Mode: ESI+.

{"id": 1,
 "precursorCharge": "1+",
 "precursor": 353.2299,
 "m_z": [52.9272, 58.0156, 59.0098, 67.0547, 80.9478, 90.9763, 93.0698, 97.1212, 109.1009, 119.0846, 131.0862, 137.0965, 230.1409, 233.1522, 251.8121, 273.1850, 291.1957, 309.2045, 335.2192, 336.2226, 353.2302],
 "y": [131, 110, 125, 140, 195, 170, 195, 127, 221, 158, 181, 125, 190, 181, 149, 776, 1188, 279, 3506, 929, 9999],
 "annotation": ["", "", "", "", "", "", "C7H9+", "", "C8H13+", "C9H11+", "C10H11+", "", "", "", "", "", "", "", "C18H32NaO4+ loss of H2O", "", "precursor"]}
Result: Likely formula C18H34O5 ([M+Na]+, ion C18H34NaO5+). A better scan would help confirm this. Estimated probability 0.74. Retention 263 s.

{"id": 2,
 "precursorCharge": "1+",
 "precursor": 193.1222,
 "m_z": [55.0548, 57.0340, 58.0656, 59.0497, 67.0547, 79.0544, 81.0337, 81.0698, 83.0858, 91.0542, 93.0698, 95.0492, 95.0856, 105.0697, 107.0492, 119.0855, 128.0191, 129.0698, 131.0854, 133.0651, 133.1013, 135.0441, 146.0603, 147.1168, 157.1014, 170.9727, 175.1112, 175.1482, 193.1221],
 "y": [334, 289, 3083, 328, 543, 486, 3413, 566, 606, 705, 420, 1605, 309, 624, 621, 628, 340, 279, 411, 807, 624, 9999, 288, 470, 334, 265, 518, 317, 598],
 "annotation": ["", "", "", "", "C5H7+", "C6H7+", "C5H5O+", "C6H9+", "C6H11+", "C7H7+", "C7H9+", "C6H7O+ loss of C6H10O", "", "C8H9+ loss of C4H8O2", "C7H7O+ loss of C5H10O", "C9H11+ loss of C3H6O2", "", "", "C10H11+ loss of C2H6O2", "C9H9O+ loss of C3H8O", "C10H13+ loss of C2H4O2", "C8H7O2+ loss of C4H10", "", "C11H15+ loss of CH2O2", "", "", "C12H15O+ loss of H2O", "", "precursor"]}
Result: Likely formula C12H16O2 ([M+H]+, ion C12H17O2+). Estimated probability 0.88. Retention 245 s.

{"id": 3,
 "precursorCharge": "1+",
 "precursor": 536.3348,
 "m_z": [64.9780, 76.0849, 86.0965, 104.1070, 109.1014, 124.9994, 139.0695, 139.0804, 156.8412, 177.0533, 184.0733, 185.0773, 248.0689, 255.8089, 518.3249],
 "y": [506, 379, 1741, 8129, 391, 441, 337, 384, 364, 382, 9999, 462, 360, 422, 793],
 "annotation": ["", "", "C5H12N+", "C5H14NO+", "", "C2H6O4P+", "", "", "", "", "C5H15NO4P+", "", "", "", "C26H49NO7P+ loss of H2O"]}
Result: A weak lead: LPC 18:2;O, C26H50NO8P, [M+H]+. Estimated probability 0.94. Retention 263 s.

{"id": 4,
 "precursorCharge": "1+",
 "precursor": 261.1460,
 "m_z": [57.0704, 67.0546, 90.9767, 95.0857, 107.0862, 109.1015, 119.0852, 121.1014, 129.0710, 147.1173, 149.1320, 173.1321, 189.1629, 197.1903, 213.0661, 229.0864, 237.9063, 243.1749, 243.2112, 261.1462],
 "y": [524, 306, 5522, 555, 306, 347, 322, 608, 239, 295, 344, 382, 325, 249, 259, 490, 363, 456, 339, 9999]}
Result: Composition C14H22NaO3+; not identified further. Another ion of the same compound would help confirm this. Retention 255 s.

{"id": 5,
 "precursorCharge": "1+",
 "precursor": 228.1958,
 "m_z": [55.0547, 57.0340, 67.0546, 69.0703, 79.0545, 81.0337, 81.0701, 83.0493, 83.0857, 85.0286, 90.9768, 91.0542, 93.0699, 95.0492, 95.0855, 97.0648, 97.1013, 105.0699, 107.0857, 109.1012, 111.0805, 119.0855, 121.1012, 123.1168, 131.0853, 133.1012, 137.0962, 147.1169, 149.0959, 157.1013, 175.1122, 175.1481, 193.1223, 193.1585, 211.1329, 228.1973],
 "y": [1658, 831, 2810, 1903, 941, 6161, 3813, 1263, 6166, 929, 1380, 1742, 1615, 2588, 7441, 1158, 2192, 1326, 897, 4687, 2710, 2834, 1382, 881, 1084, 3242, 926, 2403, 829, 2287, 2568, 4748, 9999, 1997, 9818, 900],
 "annotation": ["C4H7+", "C3H5O+", "C5H7+", "C5H9+", "C6H7+", "C5H5O+", "C6H9+", "C5H7O+", "C6H11+", "C4H5O2+", "", "C7H7+", "C7H9+", "C6H7O+", "C7H11+", "C6H9O+", "C7H13+", "C8H9+", "C8H11+", "C8H13+", "C7H11O+", "C9H11+", "C9H13+", "C9H15+", "", "C10H13+ loss of C3H13NO2", "", "C11H15+ loss of C2H11NO2", "", "", "", "C13H19+ loss of 2 H2O + NH3", "", "C13H21O+ loss of H2O + NH3", "", "precursor"]}
Result: Likely formula C13H22O2 ([M+NH4]+, ion C13H26NO2+). Estimated probability 0.84. Retention 244 s.

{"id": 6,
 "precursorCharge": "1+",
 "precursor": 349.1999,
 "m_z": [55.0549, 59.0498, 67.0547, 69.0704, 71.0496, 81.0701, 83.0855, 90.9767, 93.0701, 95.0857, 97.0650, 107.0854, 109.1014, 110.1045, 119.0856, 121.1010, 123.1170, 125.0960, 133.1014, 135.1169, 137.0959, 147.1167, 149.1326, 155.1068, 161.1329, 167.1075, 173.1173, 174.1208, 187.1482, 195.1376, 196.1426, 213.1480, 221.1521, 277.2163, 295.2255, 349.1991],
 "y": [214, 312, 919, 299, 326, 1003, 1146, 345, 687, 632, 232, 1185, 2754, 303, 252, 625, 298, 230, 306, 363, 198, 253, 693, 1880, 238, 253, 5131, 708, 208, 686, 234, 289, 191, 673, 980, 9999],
 "annotation": ["C4H7+", "C3H7O+", "C5H7+", "C5H9+", "C4H7O+", "C6H9+", "C6H11+", "", "C7H9+", "C7H11+", "C6H9O+", "C8H11+", "C8H13+", "", "C9H11+", "C9H13+", "C9H15+", "C8H13O+", "C10H13+", "C10H15+", "", "C11H15+", "C11H17+", "C9H15O2+", "C12H17+", "C10H15O2+", "C9H17O3+", "", "C14H19+", "C12H19O2+", "", "C12H21O3+", "", "", "", "precursor"]}
Result: Tentative composition C18H30NaO5+. Estimated probability 0.67. Retention 255 s.

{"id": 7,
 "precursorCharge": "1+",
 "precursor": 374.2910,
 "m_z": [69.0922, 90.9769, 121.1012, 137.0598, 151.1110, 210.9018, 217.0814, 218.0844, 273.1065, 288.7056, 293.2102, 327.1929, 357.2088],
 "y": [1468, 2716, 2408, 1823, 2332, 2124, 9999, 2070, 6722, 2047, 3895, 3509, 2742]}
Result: Tentative composition C20H40NO5+. A better scan would help confirm this. Some main peaks are unassigned, so the spectrum may be mixed. Retention 243 s.

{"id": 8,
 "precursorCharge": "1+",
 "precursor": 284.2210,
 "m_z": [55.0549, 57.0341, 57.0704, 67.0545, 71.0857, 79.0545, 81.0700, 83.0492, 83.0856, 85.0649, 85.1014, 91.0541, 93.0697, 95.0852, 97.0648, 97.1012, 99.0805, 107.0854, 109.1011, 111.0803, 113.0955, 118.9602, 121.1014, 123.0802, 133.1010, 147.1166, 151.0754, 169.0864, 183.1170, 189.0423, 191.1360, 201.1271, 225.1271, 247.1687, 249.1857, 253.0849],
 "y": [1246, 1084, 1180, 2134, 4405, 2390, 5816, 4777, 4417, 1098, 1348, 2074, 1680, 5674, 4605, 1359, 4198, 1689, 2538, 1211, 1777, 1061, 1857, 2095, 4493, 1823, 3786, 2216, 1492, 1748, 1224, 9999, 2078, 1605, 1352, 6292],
 "annotation": ["C4H7+", "C3H5O+", "C4H9+", "C5H7+", "C5H11+", "C6H7+", "C6H9+", "C5H7O+", "C6H11+", "C5H9O+", "C6H13+", "C7H7+", "C7H9+", "C7H11+", "C6H9O+", "C7H13+", "C6H11O+", "C8H11+", "C8H13+", "C7H11O+", "C7H13O+", "", "C9H13+", "C8H11O+", "C10H13+", "C11H15+", "C9H11O2+", "C9H13O3+", "", "", "", "", "", "", "C16H25O2+ loss of H2O + NH3", ""]}
Result: Tentative composition C16H30NO3+. Estimated probability 0.81. Retention 258 s.

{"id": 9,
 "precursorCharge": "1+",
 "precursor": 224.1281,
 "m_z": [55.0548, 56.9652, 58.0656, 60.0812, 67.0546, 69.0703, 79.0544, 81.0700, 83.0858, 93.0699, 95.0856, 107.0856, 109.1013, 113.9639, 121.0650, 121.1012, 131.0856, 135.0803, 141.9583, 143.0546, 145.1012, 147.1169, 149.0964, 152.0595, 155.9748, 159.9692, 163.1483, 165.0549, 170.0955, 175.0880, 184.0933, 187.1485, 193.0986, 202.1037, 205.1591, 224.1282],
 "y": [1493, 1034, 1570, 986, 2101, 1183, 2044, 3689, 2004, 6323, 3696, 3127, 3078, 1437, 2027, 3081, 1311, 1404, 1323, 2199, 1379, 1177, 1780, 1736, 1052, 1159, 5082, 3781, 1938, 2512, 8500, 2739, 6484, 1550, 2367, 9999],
 "annotation": ["C4H7+", "", "", "", "C5H7+", "C5H9+", "C6H7+", "C6H9+", "C6H11+", "C7H9+", "C7H11+", "C8H11+", "C8H13+", "", "C8H9O+", "C9H13+", "C10H11+ loss of C2H7NO3", "C9H11O+ loss of C3H7NO2", "", "", "C11H13+ loss of CH5NO3", "C11H15+ loss of CH3NO3", "C10H13O+ loss of C2H5NO2", "", "", "", "", "C9H9O3+ loss of C3H9N", "C12H12N+ loss of 3 H2O", "", "", "", "", "", "", "precursor"]}
Result: Tentative composition C12H18NO3+. Estimated probability 0.61. Retention 246 s.

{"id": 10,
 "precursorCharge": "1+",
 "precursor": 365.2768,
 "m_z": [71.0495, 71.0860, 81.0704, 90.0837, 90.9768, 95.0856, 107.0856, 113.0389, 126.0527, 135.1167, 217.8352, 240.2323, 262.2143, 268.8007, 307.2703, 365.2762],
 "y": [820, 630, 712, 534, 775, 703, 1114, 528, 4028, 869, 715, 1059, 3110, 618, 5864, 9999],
 "annotation": ["C4H7O+", "C5H11+", "C6H9+", "", "", "C7H11+", "C8H11+", "C9H5+", "C4H9NNaO2+", "C10H15+", "", "C15H30NO+", "C15H29NNaO+", "", "C17H36N2NaO+ loss of C2H2O2", "precursor"]}
Result: [M+Na]+ of C19H38N2O3; probably Lauramidopropyl betaine, CCCCCCCCCCCC(=O)NCCC[N+](C)(C)CC(=O)[O-] or a near isomer. Class: Carboxylic acids and derivatives. Estimated probability 0.89. Retention 256 s.
Candidates for C19H38N2O3 [M+Na]+, with the chance of each: Lauramidopropyl betaine, CCCCCCCCCCCC(=O)NCCC[N+](C)(C)CC(=O)[O-] 0.89 | something else 0.11

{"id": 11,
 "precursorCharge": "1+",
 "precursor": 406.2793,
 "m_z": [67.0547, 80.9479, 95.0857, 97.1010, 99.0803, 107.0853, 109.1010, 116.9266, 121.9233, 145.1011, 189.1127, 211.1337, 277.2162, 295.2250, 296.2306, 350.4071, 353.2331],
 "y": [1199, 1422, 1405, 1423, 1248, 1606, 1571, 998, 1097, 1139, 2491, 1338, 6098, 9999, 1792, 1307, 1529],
 "annotation": ["C5H7+", "", "C7H11+", "C7H13+", "C6H11O+", "C8H11+", "C8H13+", "", "", "C11H13+", "C9H17O4+", "C12H19O3+", "C18H29O2+", "C18H31O3+", "", "", "C20H33O5+ loss of 2 H2O + NH3"]}
Result: Likely formula C20H36O7 ([M+NH4]+, ion C20H40NO7+). Another ion of the same compound would help confirm this. Estimated probability 0.76. Retention 251 s.

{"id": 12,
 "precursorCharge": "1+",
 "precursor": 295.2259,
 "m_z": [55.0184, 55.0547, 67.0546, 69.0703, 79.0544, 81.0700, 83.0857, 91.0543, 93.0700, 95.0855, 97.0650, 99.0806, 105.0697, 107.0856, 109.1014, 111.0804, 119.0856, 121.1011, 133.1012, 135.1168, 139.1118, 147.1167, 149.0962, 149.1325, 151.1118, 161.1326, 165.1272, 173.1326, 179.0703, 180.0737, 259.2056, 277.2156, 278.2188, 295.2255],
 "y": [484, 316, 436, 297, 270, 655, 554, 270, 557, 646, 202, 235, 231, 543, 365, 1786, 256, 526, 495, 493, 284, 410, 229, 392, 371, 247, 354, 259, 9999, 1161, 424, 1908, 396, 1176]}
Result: Composition C18H31O3+; not identified further. Some main peaks are unassigned, so the spectrum may be mixed. Retention 264 s.

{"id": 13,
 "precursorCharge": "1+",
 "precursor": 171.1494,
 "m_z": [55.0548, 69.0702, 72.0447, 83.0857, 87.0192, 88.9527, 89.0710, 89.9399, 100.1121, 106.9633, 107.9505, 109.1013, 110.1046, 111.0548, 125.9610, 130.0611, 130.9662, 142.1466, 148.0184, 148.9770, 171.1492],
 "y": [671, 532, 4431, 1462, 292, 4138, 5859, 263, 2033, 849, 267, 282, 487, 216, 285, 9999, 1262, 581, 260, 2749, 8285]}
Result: Likely formula C9H18N2O ([M+H]+, ion C9H19N2O+). Retention 253 s.

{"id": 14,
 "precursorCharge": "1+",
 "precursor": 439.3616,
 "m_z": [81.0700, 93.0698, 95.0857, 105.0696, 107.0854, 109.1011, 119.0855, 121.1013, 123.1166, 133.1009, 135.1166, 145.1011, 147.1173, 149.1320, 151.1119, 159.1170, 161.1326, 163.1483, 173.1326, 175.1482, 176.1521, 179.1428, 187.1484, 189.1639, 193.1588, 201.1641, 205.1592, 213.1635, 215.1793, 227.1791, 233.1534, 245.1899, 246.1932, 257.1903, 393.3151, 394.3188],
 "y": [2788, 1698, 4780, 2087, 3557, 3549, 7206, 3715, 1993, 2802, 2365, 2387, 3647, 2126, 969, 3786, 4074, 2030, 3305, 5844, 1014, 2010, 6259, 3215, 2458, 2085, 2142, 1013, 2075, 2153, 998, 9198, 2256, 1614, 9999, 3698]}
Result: Low-mass fragments fit 173.1326 C13H17+, 163.1483 C12H19+, 161.1326 C12H17+, 159.1170 C12H15+, 149.1320 C11H17+, 147.1173 C11H15+, 145.1011 C11H13+, 135.1166 C10H15+, 133.1009 C10H13+, 123.1166 C9H15+, 121.1013 C9H13+, 119.0855 C9H11+, 109.1011 C8H13+, 107.0854 C8H11+, 105.0696 C8H9+, 95.0857 C7H11+, 93.0698 C7H9+, 81.0700 C6H9+. Retention 263 s.

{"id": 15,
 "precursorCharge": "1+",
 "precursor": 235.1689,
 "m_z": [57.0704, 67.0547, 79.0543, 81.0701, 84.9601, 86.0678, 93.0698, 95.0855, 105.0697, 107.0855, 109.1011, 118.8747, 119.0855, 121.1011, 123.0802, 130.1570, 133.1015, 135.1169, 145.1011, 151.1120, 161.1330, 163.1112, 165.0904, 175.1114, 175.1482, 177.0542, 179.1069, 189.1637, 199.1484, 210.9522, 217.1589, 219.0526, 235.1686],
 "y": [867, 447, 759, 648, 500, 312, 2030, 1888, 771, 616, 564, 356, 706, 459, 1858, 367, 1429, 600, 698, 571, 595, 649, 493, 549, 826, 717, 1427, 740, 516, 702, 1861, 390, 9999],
 "annotation": ["C4H9+", "C5H7+", "C6H7+", "C6H9+", "", "", "C7H9+", "C7H11+", "C8H9+", "C8H11+", "C8H13+", "", "C9H11+", "C9H13+", "C8H11O+", "", "C10H13+", "C10H15+", "C11H13+ loss of C4H10O2", "C10H15O+ loss of C5H8O", "C12H17+ loss of C3H6O2", "C11H15O+ loss of C4H8O", "C10H13O2+ loss of C5H10", "C12H15O+ loss of C3H8O", "C13H19+ loss of C2H4O2", "", "C11H15O2+ loss of C4H8", "C14H21+ loss of CH2O2", "C15H19+ loss of 2 H2O", "", "C15H21O+ loss of H2O", "", "precursor"]}
Result: Likely formula C15H22O2 ([M+H]+, ion C15H23O2+). Estimated probability 0.85. Retention 263 s.

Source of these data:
Organism: Mus musculus
Mass spectrometer: Q Exactive
Study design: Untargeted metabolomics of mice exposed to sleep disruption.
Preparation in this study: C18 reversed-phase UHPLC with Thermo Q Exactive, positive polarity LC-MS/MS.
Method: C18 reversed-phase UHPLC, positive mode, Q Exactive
Treatment: sleep disruption (group not specified)
Strain: C57BL/6N
Title: ONR MouseStudy
Tags: Sleep disruption
